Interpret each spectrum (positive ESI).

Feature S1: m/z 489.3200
strong (>30%): 81.070 [C6H9+] 95.085 [C7H11+] 107.085 [C8H11+] 109.101 [C8H13+] 119.086 [C9H11+] 121.101 133.101 145.101 [C11H13+] 147.117 [C11H15+] 159.117 [C12H15+] 161.133 [C12H17+] 173.132 [C13H17+] 175.148 [C13H19+] 187.148 [C14H19+]
Call: Ion C29H45O6+, likely [M+H]+ of C29H44O6; structure open. Confidence 0.76. tR 4.5 min.
Possible structures for C29H44O6 [M+H]+ (probability): CC1(C)CCC2(C(=O)O)CCC3=C(CCC4C3(C)CCC3C4(C)CC(O)C(O)C3(C)C(=O)O)C2C1, p=0.16; something else, p=0.84

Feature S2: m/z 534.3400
strong (>30%): 81.070 [C6H9+] 95.086 [C7H11+] 107.086 [C8H11+] 109.101 [C8H13+] 111.080 [C7H11O+] 119.085 [C9H11+] 121.101 133.101 147.117 [C11H15+] 175.148 [C13H19+] 409.123 453.300 [C29H41O4+ (CH7NO3 lost)] 471.311 [C29H43O5+ (CH5NO2 lost)] 534.345 [C30H48NO7+ precursor]
Call: Ion C30H48NO7+, likely [M+NH4]+ of C30H44O7; structure open. Confidence 0.74. tR 4.3 min.
Possible structures for C30H44O7 [M+NH4]+ (probability): C=C(C)C1CCC2(C(=O)O)CCC3(C(=O)O)C(CCC4C5(C)C(C(=O)O)C(O)C(C)(C)C5CCC43C)C12, p=0.05; CC1(C(=O)O)CCC2(C)CCC3(C)C(=CC(=O)C4C(C)(CC(=O)O)C(C(C)(C)C(=O)O)CCC43C)C2C1, p=0.05; something else, p=0.90

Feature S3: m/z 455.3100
strong (>30%): 81.070 [C6H9+] 85.028 [C4H5O2+] 93.070 [C7H9+] 95.085 [C7H11+] 107.085 [C8H11+] 109.101 [C8H13+] 119.085 [C9H11+] 121.101 133.101 147.117 [C11H15+] 159.117 [C12H15+] 161.133 [C12H17+] 163.148 [C12H19+] 187.148 [C14H19+]
Call: Tentative composition C27H44NaO4+. This ion alone may not settle the call. Confidence 0.75. tR 4.5 min.

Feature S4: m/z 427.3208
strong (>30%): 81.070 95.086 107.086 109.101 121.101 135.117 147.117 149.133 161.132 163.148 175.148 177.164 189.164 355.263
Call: Low-mass fragments fit 163.148 C12H19+, 161.132 C12H17+, 149.133 C11H17+, 147.117 C11H15+, 135.117 C10H15+, 109.101 C8H13+, 107.086 C8H11+, 95.086 C7H11+, 81.070 C6H9+. tR 4.3 min.

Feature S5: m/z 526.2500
strong (>30%): 197.081 [C10H13O4+]
medium (5-30%): 81.070 [C6H9+] 93.070 [C7H9+] 95.085 [C7H11+] 107.086 [C8H11+] 109.101 [C8H13+] 119.086 [C9H11+] 121.101 123.117 [C9H15+] 126.022 [C2H8NO3S+] 133.101 159.117 [C12H15+] 198.084 237.111 [C13H17O4+]
Call: Tentative composition C26H40NO8S+. A better scan would help confirm this. Confidence 0.66. tR 4.6 min.
Possible structures for C26H39NO8S [M+H]+ (probability): COc1c(O)c(C)c(CC=C(C)CCC=C(C)CCC=C(C)C(=O)NCCS(=O)(=O)O)c(O)c1OC (in silico), p=0.10; something else, p=0.90

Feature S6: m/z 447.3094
strong (>30%): 251.179 269.190 [C19H25O+ (C8H18O4 lost)]
medium (5-30%): 81.070 [C6H9+] 85.065 [C5H9O+] 95.085 [C7H11+] 121.101 157.101 [C12H13+] 252.184 270.193 287.201 [C19H27O2+ (C8H16O3 lost)] 429.301 [C27H41O4+ (H2O lost)] 447.309 [C27H43O5+ precursor]
weak (<5%): 109.101 [C8H13+] 133.101
Call: Ion C27H43O5+, likely [M+H]+ of C27H42O5; structure open. Class: Steroids and steroid derivatives. Confidence 0.84. tR 4.5 min.

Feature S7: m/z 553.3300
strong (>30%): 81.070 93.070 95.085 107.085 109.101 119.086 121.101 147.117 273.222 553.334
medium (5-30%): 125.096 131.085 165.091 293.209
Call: Low-mass fragments fit 147.117 C11H15+, 131.085 C10H11+, 119.086 C9H11+, 109.101 C8H13+, 107.085 C8H11+, 95.085 C7H11+, 93.070 C7H9+, 81.070 C6H9+. tR 4.5 min.

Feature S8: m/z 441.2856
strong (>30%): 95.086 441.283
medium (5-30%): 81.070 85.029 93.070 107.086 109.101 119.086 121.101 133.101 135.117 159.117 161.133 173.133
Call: Low-mass fragments fit 173.133 C13H17+, 161.133 C12H17+, 159.117 C12H15+, 135.117 C10H15+, 119.086 C9H11+, 109.101 C8H13+, 107.086 C8H11+, 95.086 C7H11+, 93.070 C7H9+, 85.029 C4H5O2+, 81.070 C6H9+. tR 4.5 min.

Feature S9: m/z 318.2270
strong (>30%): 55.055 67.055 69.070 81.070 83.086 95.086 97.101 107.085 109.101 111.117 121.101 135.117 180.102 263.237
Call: Low-mass fragments fit 135.117 C10H15+, 111.117 C8H15+, 109.101 C8H13+, 107.085 C8H11+, 97.101 C7H13+, 95.086 C7H11+, 83.086 C6H11+, 81.070 C6H9+, 69.070 C5H9+, 67.055 C5H7+, 55.055 C4H7+. Ranked ion formulas (unconfirmed): C16H32NO5+ 0.42. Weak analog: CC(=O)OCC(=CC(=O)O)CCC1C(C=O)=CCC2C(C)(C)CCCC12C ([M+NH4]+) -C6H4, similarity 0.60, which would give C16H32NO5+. tR 4.5 min.

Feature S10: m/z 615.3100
strong (>30%): 202.084 313.151 325.152
medium (5-30%): 81.070 [C6H9+] 93.070 [C7H9+] 95.086 [C7H11+] 107.086 [C8H11+] 126.022 140.068 [C5H11NNaO2+] 146.058 [C7H9NNaO+] 203.088 314.155 326.154 615.317 [C33H44N4NaO6+ precursor]
Call: [M+Na]+ of C33H44N4O6; best candidate, uncertain: Urobilinogen, CCC1=C(C)C(Cc2[nH]c(Cc3[nH]c(CC4NC(=O)C(C)=C4CC)c(C)c3CCC(=O)O)c(CCC(=O)O)c2C)NC1=O. Class: Tetrapyrroles and derivatives. Confidence 0.69. tR 4.4 min.
Possible structures for C33H44N4O6 [M+Na]+ (probability): Urobilinogen, CCC1=C(C)C(Cc2[nH]c(Cc3[nH]c(CC4NC(=O)C(C)=C4CC)c(C)c3CCC(=O)O)c(CCC(=O)O)c2C)NC1=O, p=0.69; CCC1=C(C)C(Cc2[nH]c(Cc3[nH]c(CC4NC(=O)C(CC)=C4C)c(C)c3CCC(=O)O)c(CCC(=O)O)c2C)NC1=O, p=0.08; something else, p=0.23

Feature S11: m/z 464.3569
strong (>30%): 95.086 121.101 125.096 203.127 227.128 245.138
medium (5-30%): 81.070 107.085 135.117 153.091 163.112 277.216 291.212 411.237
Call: Low-mass fragments fit 135.117 C10H15+, 107.085 C8H11+, 95.086 C7H11+, 81.070 C6H9+. Ranked ion formulas (unconfirmed): C24H50NO7+ 0.33. tR 4.3 min.

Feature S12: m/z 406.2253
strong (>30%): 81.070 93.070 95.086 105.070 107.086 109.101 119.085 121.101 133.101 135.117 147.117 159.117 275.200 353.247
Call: Low-mass fragments fit 159.117 C12H15+, 147.117 C11H15+, 135.117 C10H15+, 119.085 C9H11+, 109.101 C8H13+, 107.086 C8H11+, 105.070 C8H9+, 95.086 C7H11+, 93.070 C7H9+, 81.070 C6H9+. tR 4.3 min.

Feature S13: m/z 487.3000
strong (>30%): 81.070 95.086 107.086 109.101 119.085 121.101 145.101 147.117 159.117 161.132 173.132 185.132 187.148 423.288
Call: Low-mass fragments fit 173.132 C13H17+, 161.132 C12H17+, 159.117 C12H15+, 147.117 C11H15+, 145.101 C11H13+, 119.085 C9H11+, 109.101 C8H13+, 107.086 C8H11+, 95.086 C7H11+, 81.070 C6H9+. Ranked ion formulas (unconfirmed): C24H43N2O8+ 0.50; C28H43N2O3S+ 0.10. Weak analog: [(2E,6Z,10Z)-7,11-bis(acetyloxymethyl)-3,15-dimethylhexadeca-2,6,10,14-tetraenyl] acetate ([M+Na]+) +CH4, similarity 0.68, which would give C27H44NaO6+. tR 4.5 min.

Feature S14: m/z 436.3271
strong (>30%): 71.086 [C5H11+] 81.070 [C6H9+] 99.080 [C6H11O+] 109.101 [C8H13+] 125.096 [C8H13O+] 149.133 [C11H17+] 155.107 [C9H15O2+] 159.117 [C12H15+] 173.117 [C9H17O3+] 177.127 [C12H17O+] 187.133 [C10H19O3+] 195.138 [C12H19O2+] 203.127 [C10H19O4+] 277.216
Call: Ion C22H46NO7+, likely [M+NH4]+ of C22H42O7; structure open. Confidence 0.85. tR 4.3 min.

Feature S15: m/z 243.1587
strong (>30%): 147.117 [C11H15+ (C2H8O4 lost)] 165.127 [C11H17O+ (C2H6O3 lost)] 229.143 [C12H21O4+ (CH2 lost)]
medium (5-30%): 81.070 [C6H9+ (C7H14O4 lost)] 105.070 [C8H9+ (C5H14O4 lost)] 119.085 [C9H11+ (C4H12O4 lost)] 121.101 123.117 [C9H15+ (C4H8O4 lost)] 148.120 157.101 [C12H13+ (CH10O4 lost)] 175.112 [C12H15O+ (CH8O3 lost)] 193.122 [C12H17O2+ (CH6O2 lost)] 211.133 [C12H19O3+ (CH4O lost)] 230.147
Call: A weak lead: FA 12:2;O2 methyl ester, C13H22O4, [M+H]+. Confidence 0.54. tR 4.4 min.

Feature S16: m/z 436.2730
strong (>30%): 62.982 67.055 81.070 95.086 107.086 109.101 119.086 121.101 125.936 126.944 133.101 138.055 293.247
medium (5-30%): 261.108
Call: Low-mass fragments fit 119.086 C9H11+, 109.101 C8H13+, 107.086 C8H11+, 95.086 C7H11+, 81.070 C6H9+, 67.055 C5H7+. tR 4.5 min.

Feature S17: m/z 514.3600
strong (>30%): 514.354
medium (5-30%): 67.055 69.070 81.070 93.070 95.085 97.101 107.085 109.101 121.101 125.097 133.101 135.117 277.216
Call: Low-mass fragments fit 135.117 C10H15+, 109.101 C8H13+, 107.085 C8H11+, 97.101 C7H13+, 95.085 C7H11+, 93.070 C7H9+, 81.070 C6H9+, 69.070 C5H9+, 67.055 C5H7+. tR 4.5 min.

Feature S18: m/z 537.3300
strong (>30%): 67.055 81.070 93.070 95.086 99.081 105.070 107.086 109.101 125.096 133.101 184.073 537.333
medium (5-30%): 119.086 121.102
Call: Low-mass fragments fit 119.086 C9H11+, 109.101 C8H13+, 107.086 C8H11+, 105.070 C8H9+, 95.086 C7H11+, 93.070 C7H9+, 81.070 C6H9+, 67.055 C5H7+. tR 4.5 min.

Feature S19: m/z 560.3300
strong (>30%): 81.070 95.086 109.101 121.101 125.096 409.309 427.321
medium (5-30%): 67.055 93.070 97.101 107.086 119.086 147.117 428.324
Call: Low-mass fragments fit 147.117 C11H15+, 119.086 C9H11+, 109.101 C8H13+, 107.086 C8H11+, 97.101 C7H13+, 95.086 C7H11+, 93.070 C7H9+, 81.070 C6H9+, 67.055 C5H7+. tR 4.5 min.

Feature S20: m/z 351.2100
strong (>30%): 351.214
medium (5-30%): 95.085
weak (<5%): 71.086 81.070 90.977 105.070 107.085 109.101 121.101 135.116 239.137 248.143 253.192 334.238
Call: Low-mass fragments fit 109.101 C8H13+, 107.085 C8H11+, 105.070 C8H9+, 95.085 C7H11+, 81.070 C6H9+, 71.086 C5H11+. tR 4.6 min.

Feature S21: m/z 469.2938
strong (>30%): 119.086 [C9H11+] 149.096 [C10H13O+] 159.117 [C12H15+] 175.112 [C12H15O+] 177.127 [C12H17O+] 203.143 [C14H19O+] 215.143 [C15H19O+] 333.174 351.184 365.200 405.279 [C26H38NaO2+ (CH2O2 + H2O lost)] 429.162 433.273 447.173
Call: Ion C27H42NaO5+, likely [M+Na]+ of C27H42O5; structure open. This ion alone may not settle the call. Confidence 0.75. tR 4.5 min.

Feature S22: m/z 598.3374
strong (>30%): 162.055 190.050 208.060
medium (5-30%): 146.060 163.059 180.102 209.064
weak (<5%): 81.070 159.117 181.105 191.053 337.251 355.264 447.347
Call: Ranked ion formulas (unconfirmed): C31H52NO8S+ 0.12. tR 4.5 min.

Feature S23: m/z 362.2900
strong (>30%): 109.101 [C8H13+] 155.107 [C9H15O2+] 173.117 [C9H17O3+ (C10H23NO2 lost)] 187.133 [C10H19O3+ (C9H21NO2 lost)] 277.216 [C18H29O2+ (CH11NO3 lost)]
medium (5-30%): 67.055 [C5H7+] 71.086 [C5H11+] 81.070 [C6H9+] 97.101 [C7H13+] 99.080 [C6H11O+] 125.096 [C8H13O+] 149.133 [C11H17+] 195.138 [C12H19O2+ (C7H21NO3 lost)] 203.128 [C10H19O4+ (C9H21NO lost)]
Call: Likely the lipid FA 19:1;O3 (C19H36O5, [M+NH4]+). Confidence 0.78. tR 4.4 min.

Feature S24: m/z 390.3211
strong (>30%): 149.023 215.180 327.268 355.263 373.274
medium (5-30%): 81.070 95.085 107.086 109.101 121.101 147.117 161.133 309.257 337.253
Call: Low-mass fragments fit 161.133 C12H17+, 147.117 C11H15+, 109.101 C8H13+, 107.086 C8H11+, 95.085 C7H11+, 81.070 C6H9+. tR 4.5 min.

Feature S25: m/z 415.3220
strong (>30%): 397.310 [C27H41O2+ (H2O lost)] 398.314
medium (5-30%): 81.070 [C6H9+] 85.029 [C4H5O2+] 95.085 [C7H11+] 97.101 [C7H13+] 107.086 [C8H11+] 119.085 [C9H11+] 133.101 135.117 [C10H15+] 145.101 [C11H13+] 147.117 [C11H15+] 159.117 [C12H15+] 225.112
Call: Likely trihydroxycholestanoic acid, CC(CCCC(C)C1CCC2C3C(O)CC4CC(O)CCC4(C)C3CC(O)C12C)C(=O)O or a close isomer (C27H46O5, [M+H-2H2O]+). Class: Steroids and steroid derivatives. Confidence 0.80. tR 4.4 min.
Possible structures for C27H46O5 [M+H-2H2O]+ (probability): trihydroxycholestanoic acid, CC(CCCC(C)C1CCC2C3C(O)CC4CC(O)CCC4(C)C3CC(O)C12C)C(=O)O, p=0.20; CC(CCCC(C)C1CC(O)C2C3C(O)CC4CC(O)CCC4(C)C3CCC12C)C(=O)O, p=0.06; CCC1C(O)C2C(CC(O)C3(C)C(C(C)CC(C)C(=O)O)CCC23)C2(C)CCC(O)CC12, p=0.04; something else, p=0.70

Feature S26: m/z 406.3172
strong (>30%): 67.055 [C5H7+] 81.070 [C6H9+] 93.070 [C7H9+] 95.086 [C7H11+] 105.070 [C8H9+] 107.085 [C8H11+] 109.101 [C8H13+] 119.086 [C9H11+] 121.101 133.101 135.117 [C10H15+] 147.117 [C11H15+] 275.200 [C18H27O2+ (C3H17NO4 lost)] 353.248
Call: Tentative composition C21H44NO6+. This ion alone may not settle the call. Confidence 0.71. tR 4.3 min.

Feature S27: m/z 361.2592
strong (>30%): 67.055 [C5H7+] 81.070 [C6H9+] 91.054 [C7H7+] 95.085 [C7H11+] 109.101 [C8H13+] 121.101 133.101 173.117 [C9H17O3+ (C10H20O3 lost)] 275.200 [C18H27O2+ (CH10O4 lost)] 293.210 [C18H29O3+ (CH8O3 lost)]
medium (5-30%): 107.085 [C8H11+] 153.091 [C9H13O2+] 270.242 276.203
Call: A weak lead: FA 18:1;O4 methyl ester, C19H36O6, [M+H]+. Confidence 0.57. tR 4.3 min.

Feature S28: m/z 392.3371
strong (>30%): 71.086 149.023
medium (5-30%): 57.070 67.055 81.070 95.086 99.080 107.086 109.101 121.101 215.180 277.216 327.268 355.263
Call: Low-mass fragments fit 109.101 C8H13+, 107.086 C8H11+, 95.086 C7H11+, 81.070 C6H9+, 71.086 C5H11+, 67.055 C5H7+, 57.070 C4H9+. tR 4.4 min.

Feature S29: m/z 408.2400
strong (>30%): 67.055 [C5H7+] 69.070 [C5H9+] 81.070 [C6H9+] 93.070 [C7H9+] 95.085 [C7H11+] 107.086 [C8H11+] 109.101 [C8H13+] 121.101 135.117 [C10H15+] 149.133 [C11H17+] 159.117 [C12H15+] 161.132 [C12H17+] 277.215 [C18H29O2+ (CH9NO4S lost)] 293.247
Call: Tentative composition C19H38NO6S+. Confidence 0.79. tR 4.5 min.

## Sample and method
Source: Mus musculus
Instrument: Q Exactive
Preparation in this study: Fecal samples extracted and analysed by C18 reversed-phase UHPLC on a Thermo Q Exactive, positive-mode LC-MS/MS.
Run details: treatment: control (no sleep disruption); medium: regular chow diet; latitude and longitude as deposited: 42.06 N, 87.67 W; method: C18 RP UHPLC, Q Exactive, positive mode; material: feces; strain: C57BL/6N; time: before sleep disruption
Data set: ONR MouseStudy
Keywords: Sleep Disruption
Accession: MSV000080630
